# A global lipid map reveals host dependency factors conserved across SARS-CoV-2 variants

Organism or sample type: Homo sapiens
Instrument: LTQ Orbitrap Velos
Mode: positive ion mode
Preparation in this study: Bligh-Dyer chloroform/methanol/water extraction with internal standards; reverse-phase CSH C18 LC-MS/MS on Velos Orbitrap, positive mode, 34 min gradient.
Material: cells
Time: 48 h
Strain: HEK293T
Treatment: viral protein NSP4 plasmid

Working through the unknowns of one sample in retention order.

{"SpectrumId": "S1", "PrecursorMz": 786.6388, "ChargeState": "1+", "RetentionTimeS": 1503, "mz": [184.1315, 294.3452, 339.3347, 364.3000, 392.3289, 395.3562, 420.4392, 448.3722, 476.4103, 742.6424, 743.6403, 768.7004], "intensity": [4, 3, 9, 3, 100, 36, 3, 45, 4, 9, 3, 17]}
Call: Probably PE O-40:2, C45H88NO7P, as [M+H]+. A better scan would help confirm this.
Fragment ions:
- 392.3289 = C21H47NO3P+
- 395.3562 = C28H45N+•

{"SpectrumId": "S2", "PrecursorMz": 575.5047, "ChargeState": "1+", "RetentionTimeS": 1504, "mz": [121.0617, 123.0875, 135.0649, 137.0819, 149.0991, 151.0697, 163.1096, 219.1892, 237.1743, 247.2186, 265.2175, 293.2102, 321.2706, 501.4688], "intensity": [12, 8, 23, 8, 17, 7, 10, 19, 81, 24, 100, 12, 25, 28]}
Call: Best ion formula, uncertain: C37H67O4+. Much of the strong signal is not assigned to this ion.

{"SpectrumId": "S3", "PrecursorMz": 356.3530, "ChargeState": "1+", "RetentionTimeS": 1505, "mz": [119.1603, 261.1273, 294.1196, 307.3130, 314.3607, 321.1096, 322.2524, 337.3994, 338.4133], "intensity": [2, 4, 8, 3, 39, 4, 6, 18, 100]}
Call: Composition C22H46NO2+; not identified further. Much of the strong signal is not assigned to this ion.
